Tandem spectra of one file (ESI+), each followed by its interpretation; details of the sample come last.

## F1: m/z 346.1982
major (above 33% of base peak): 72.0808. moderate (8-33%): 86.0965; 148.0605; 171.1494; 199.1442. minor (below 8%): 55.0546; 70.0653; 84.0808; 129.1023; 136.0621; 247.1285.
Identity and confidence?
Tentatively Val-Val-Glu, CC(C)C(N)C(=O)NC(C(=O)NC(CCC(=O)O)C(=O)O)C(C)C or a related isomer (C15H27N3O6, [M+H]+). Estimated probability 0.52. Retention time: 1.4 min.
Peaks:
55.0546: C4H7+
70.0653: C4H8N+
72.0808: C4H10N+
84.0808: C5H10N+
86.0965: C5H12N+
129.1023: C6H13N2O+
148.0605: C5H10NO4+
171.1494: C9H19N2O+
199.1442: C10H19N2O2+
247.1285: C10H19N2O5+ (C5H9NO lost)
Structure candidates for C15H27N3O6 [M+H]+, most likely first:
Val-Val-Glu, CC(C)C(N)C(=O)NC(C(=O)NC(CCC(=O)O)C(=O)O)C(C)C, p=42%
Val-Glu-Val, CC(C)C(N)C(=O)NC(CCC(=O)O)C(=O)NC(C(=O)O)C(C)C, p=3%
something else, p=55%

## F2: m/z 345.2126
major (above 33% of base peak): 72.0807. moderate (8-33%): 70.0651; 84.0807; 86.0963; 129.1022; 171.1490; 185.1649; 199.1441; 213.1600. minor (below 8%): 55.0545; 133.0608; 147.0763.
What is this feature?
C15H29N4O5+; most likely C15H28N4O5 as [M+H]+. No structure assigned. Estimated probability 0.77. Retention time: 1.6 min.
Peaks:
55.0545: C4H7+
70.0651: C4H8N+
72.0807: C4H10N+
84.0807: C5H10N+
86.0963: C5H12N+
129.1022: C6H13N2O+
133.0608: C4H9N2O3+
147.0763: C5H11N2O3+
171.1490: C9H19N2O+
185.1649: C10H21N2O+
199.1441: C10H19N2O2+
213.1600: C11H21N2O2+

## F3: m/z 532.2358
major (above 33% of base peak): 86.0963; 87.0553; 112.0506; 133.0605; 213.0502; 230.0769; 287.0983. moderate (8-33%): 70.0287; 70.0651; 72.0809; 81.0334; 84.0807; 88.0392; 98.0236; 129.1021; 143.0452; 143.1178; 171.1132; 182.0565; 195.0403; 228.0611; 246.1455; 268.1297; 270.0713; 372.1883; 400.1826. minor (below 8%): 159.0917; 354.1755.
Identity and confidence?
Ion formula probably C20H34N7O10+. Estimated probability 0.59. Retention time: 2.2 min.
Peaks:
70.0287: C3H4NO+
70.0651: C4H8N+
72.0809: C4H10N+
81.0334: C5H5O+
84.0807: C5H10N+
86.0963: C5H12N+
87.0553: C3H7N2O+
88.0392: C3H6NO2+
98.0236: C4H4NO2+
112.0506: C4H6N3O+
129.1021: C6H13N2O+
133.0605: C4H9N2O3+
143.0452: C5H7N2O3+
143.1178: C7H15N2O+
159.0917: C10H11N2+
171.1132: C8H15N2O2+
182.0565: C7H8N3O3+
213.0502: C8H9N2O5+
228.0611: C8H10N3O5+
230.0769: C8H12N3O5+
270.0713: C10H12N3O6+
354.1755: C14H28NO9+
372.1883: C15H26N5O6+
400.1826: C16H26N5O7+
Structure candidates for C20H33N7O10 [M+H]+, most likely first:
CCC(C)C(NC(=O)CNC(=O)CN)C(=O)NCC(=O)NC(CC(=O)O)C(=O)NCC(=O)NCC(=O)O, p=7%
CC(C)CC(NC(=O)CNC(=O)C(CC(N)=O)NC(=O)C(N)CC(=O)O)C(=O)NC(CC(N)=O)C(=O)O (in silico), p=6%
CC(C)CC(N)C(=O)NC(CC(=O)O)C(=O)NCC(=O)NC(CC(N)=O)C(=O)NC(CC(N)=O)C(=O)O (in silico), p=3%
something else, p=84%

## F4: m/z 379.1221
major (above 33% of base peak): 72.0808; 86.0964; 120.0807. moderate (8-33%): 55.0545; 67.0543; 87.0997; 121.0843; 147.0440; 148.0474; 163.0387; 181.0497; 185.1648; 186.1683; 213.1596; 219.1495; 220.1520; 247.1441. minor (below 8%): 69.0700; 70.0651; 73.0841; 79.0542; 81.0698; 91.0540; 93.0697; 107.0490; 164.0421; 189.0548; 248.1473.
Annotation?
Small ions: 120.0807 C8H10N+, 107.0490 C7H7O+, 93.0697 C7H9+, 91.0540 C7H7+, 86.0964 C5H12N+, 81.0698 C6H9+, 79.0542 C6H7+, 72.0808 C4H10N+, 70.0651 C4H8N+, 69.0700 C5H9+, 67.0543 C5H7+, 55.0545 C4H7+. Possible markers: 120.0807 (phenylalanine immonium), 86.0964 (leucine or isoleucine immonium). No formula scored well. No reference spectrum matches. Retention time: 4.5 min.

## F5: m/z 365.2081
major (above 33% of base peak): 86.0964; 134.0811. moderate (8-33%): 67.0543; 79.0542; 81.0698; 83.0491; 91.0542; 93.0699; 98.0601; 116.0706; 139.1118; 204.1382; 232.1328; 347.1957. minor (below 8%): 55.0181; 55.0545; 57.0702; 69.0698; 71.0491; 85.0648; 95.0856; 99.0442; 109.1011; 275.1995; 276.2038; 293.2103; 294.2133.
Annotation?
Ranked ion formulas (unconfirmed): C19H29N2O5+, score 0.87. The first would be C19H28N2O5 as [M+H]+. If C19H29N2O5+: peaks explained: 347.1957 C19H27N2O4+, 293.2103 C18H29O3+, 275.1995 C18H27O2+, 232.1328 C14H18NO2+, 204.1382 C13H18NO+, 139.1118 C9H15O+, 134.0811 C5H12NO3+, 116.0706 C5H10NO2+, 109.1011 C8H13+, 99.0442 C5H7O2+, 98.0601 C5H8NO+, 95.0856 C7H11+, 93.0699 C7H9+, 91.0542 C7H7+, 86.0964 C5H12N+, 85.0648 C5H9O+, 83.0491 C5H7O+, 81.0698 C6H9+, 79.0542 C6H7+, 71.0491 C4H7O+, 69.0698 C5H9+, 67.0543 C5H7+, 57.0702 C4H9+, 55.0545 C4H7+, 55.0181 C3H3O+. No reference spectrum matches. Retention time: 5.0 min.

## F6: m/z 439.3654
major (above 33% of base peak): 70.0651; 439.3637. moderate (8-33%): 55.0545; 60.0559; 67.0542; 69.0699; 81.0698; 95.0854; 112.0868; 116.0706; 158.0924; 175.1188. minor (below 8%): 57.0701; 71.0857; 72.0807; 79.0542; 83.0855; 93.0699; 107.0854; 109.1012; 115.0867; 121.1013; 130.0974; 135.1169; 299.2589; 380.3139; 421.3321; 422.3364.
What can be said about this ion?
Tentatively the lipid FA 18:1 amide of arginine (C24H46N4O3, [M+H]+). Estimated probability 0.50. Retention time: 7.0 min.
Peaks:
55.0545: C4H7+
57.0701: C4H9+
67.0542: C5H7+
69.0699: C5H9+
70.0651: C4H8N+
71.0857: C5H11+
72.0807: C4H10N+
79.0542: C6H7+
81.0698: C6H9+
83.0855: C6H11+
93.0699: C7H9+
95.0854: C7H11+
107.0854: C8H11+
109.1012: C8H13+
112.0868: C5H10N3+
115.0867: C5H11N2O+
116.0706: C5H10NO2+
121.1013: C9H13+
130.0974: C5H12N3O+
135.1169: C10H15+
158.0924: C6H12N3O2+
175.1188: C6H15N4O2+
299.2589: C18H35O3+
380.3139: C21H40N4O2+•
422.3364: C24H44N3O3+ (NH3 lost)
439.3637: C24H47N4O3+ precursor

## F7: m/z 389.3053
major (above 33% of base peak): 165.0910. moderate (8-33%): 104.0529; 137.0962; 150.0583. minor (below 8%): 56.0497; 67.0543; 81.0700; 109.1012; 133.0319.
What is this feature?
C25H41O3+; most likely C25H40O3 as [M+H]+. No structure assigned. Estimated probability 0.76. Retention time: 8.7 min.
Peaks:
67.0543: C5H7+
81.0700: C6H9+
109.1012: C8H13+
137.0962: C9H13O+
165.0910: C10H13O2+
Structure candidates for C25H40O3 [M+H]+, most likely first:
CC(=O)C(C)CCCC(C)CCCC1(C)CCc2c(C)c(O)c(C)c(C)c2O1, p=44%
CCCCCCCCCCC1(C)CCc2c(C)c(OC(C)=O)c(C)c(C)c2O1, p=4%
something else, p=52%

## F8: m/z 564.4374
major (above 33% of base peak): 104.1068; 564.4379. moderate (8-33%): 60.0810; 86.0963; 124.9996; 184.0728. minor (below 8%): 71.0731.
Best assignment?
C30H63NO6P+; most likely C30H62NO6P as [M+H]+. No structure assigned. Likely class: Glycerophospholipids. Estimated probability 0.94. Retention time: 9.1 min.
Peaks:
60.0810: C3H10N+
86.0963: C5H12N+
104.1068: C5H14NO+
124.9996: C2H6O4P+
184.0728: C5H15NO4P+
564.4379: C30H63NO6P+ precursor

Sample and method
Source: Mus musculus
Acquired on: Q Exactive
Dataset: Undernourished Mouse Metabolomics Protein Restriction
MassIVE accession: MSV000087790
